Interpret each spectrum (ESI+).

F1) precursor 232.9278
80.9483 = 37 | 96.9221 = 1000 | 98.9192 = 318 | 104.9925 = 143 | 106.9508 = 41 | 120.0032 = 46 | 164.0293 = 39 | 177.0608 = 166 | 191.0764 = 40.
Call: Likely inorganic or metal-containing ion. This scan alone may not settle the call. RT 0.2 min.

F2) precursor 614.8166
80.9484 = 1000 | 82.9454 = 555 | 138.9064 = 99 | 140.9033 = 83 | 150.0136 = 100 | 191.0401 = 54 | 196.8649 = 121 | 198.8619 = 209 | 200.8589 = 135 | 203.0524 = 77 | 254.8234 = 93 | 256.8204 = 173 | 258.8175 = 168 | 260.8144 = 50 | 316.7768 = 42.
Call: Likely inorganic or metal-containing ion. RT 0.2 min.

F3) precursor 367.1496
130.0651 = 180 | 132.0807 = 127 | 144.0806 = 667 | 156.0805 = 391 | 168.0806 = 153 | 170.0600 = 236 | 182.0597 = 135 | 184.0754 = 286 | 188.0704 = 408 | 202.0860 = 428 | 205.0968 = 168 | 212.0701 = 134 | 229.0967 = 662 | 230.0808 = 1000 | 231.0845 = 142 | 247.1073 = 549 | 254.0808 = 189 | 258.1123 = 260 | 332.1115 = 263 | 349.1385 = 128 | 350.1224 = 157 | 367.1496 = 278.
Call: [M+H]+ of C17H22N2O7; probably 1-beta-D-Glucopyranosyl-L-tryptophan, NC(Cc1cn(C2OC(CO)C(O)C(O)C2O)c2ccccc12)C(=O)O or a near isomer. RT 0.5 min.
Ranked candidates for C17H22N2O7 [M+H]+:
  0.30 Tryptophan 2-C-mannoside, NC(Cc1c(C2OC(CO)C(O)C(O)C2O)[nH]c2ccccc12)C(=O)O
  0.12 O=C(O)C1Cc2c([nH]c3ccccc23)C(C(O)C(O)C(O)C(O)CO)N1
  0.10 1-beta-D-Glucopyranosyl-L-tryptophan, NC(Cc1cn(C2OC(CO)C(O)C(O)C2O)c2ccccc12)C(=O)O
  0.48 something else
Fragment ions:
  130.0651: C9H8N+
  132.0807: C9H10N+
  144.0806: C10H10N+
  156.0805: C11H10N+
  168.0806: C12H10N+
  170.0600: C11H8NO+
  182.0597: C12H8NO+
  184.0754: C12H10NO+
  188.0704: C11H10NO2+
  202.0860: C12H12NO2+
  205.0968: C11H13N2O2+
  229.0967: C13H13N2O2+
  230.0808: C13H12NO3+
  247.1073: C13H15N2O3+
  254.0808: C15H12NO3+
  258.1123: C15H16NO3+
  349.1385: C17H21N2O6+ loss of H2O
  350.1224: C17H20NO7+ loss of NH3
  367.1496: precursor

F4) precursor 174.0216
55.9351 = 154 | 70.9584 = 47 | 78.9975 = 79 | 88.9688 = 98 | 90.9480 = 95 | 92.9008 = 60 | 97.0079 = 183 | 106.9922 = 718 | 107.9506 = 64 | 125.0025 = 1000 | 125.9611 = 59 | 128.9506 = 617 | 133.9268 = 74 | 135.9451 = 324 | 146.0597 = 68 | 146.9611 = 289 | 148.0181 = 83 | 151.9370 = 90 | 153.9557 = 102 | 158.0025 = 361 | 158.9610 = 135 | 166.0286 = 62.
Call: Likely inorganic or metal-containing ion. RT 1.3 min.

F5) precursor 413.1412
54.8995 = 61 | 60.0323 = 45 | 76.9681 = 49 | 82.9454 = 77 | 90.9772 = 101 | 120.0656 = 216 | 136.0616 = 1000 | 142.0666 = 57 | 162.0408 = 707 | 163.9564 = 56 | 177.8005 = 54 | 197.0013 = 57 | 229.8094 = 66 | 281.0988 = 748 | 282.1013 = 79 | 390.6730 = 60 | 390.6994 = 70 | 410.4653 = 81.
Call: [M+H]+ of C15H20N6O8, probably N6-Threonylcarbamoyladenosine, CC(O)C(NC(=O)Nc1ncnc2c1ncn2C1OC(CO)C(O)C1O)C(=O)O. Class: Purine nucleosides. RT 2.1 min.
Ranked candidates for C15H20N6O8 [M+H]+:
  0.74 N6-Threonylcarbamoyladenosine, CC(O)C(NC(=O)Nc1ncnc2c1ncn2C1OC(CO)C(O)C1O)C(=O)O
  0.26 something else
Fragment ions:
  120.0656: C4H10NO3+
  136.0616: C5H6N5+ protonated adenine
  162.0408: C6H4N5O+
  281.0988: C10H13N6O4+

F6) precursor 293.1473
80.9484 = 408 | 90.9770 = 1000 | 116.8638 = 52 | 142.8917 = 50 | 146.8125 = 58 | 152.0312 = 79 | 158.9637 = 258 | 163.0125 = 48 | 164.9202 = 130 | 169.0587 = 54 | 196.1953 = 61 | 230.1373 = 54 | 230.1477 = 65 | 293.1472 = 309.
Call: Composition C13H22N2NaO4+; not identified further. Another ion of the same compound would help confirm this. Some main peaks are unassigned, so the spectrum may be mixed. RT 3.0 min.

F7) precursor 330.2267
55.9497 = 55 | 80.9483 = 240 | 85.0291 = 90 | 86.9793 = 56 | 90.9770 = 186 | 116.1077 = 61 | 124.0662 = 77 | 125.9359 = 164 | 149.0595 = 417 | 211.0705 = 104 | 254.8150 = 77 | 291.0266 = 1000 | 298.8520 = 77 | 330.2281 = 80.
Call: Composition C17H32NO5+; not identified further. This scan alone may not settle the call. Some main peaks are unassigned, so the spectrum may be mixed. RT 3.1 min.

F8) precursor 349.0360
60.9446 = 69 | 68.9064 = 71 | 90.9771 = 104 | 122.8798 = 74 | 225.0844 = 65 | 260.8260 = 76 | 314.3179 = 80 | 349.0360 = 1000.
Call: Composition C12H14KN4O4S+; not identified further. Another ion of the same compound would help confirm this. RT 3.4 min.

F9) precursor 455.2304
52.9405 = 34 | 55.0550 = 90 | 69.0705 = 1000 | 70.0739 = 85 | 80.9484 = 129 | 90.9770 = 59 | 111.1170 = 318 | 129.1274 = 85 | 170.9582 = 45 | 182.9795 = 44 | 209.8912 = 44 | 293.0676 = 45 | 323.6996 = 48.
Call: Low-mass fragments fit 129.1274 C8H17O+, 111.1170 C8H15+. RT 3.5 min.

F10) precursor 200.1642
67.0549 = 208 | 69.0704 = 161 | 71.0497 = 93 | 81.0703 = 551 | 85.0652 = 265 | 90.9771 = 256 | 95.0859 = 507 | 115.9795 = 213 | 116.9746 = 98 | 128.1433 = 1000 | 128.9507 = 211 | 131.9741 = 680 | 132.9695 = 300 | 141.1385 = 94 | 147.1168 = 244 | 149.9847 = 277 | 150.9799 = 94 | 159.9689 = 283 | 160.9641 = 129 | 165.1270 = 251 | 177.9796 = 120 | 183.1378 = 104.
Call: Tentative composition C11H22NO2+. RT 5.8 min.
Fragment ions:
  67.0549: C5H7+
  69.0704: C5H9+
  71.0497: C4H7O+
  81.0703: C6H9+
  85.0652: C5H9O+
  95.0859: C7H11+
  147.1168: C11H15+ loss of 2 H2O + NH3
  165.1270: C11H17O+ loss of H2O + NH3
  183.1378: C11H19O2+ loss of NH3

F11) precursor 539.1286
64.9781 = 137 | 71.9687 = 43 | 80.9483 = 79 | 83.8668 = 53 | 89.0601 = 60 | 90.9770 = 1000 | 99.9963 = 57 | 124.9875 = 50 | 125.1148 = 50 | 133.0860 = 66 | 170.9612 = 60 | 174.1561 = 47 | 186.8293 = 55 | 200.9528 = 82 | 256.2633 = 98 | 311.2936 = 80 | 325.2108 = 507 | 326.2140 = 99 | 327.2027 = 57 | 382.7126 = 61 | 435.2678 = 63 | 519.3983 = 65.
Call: Low-mass fragments fit 133.0860 C6H13O3+, 89.0601 C4H9O2+. RT 6.6 min.

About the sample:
Organism or sample type: Homo sapiens
Mass spectrometer: Q Exactive
Sample metadata: material: blood plasma
Title: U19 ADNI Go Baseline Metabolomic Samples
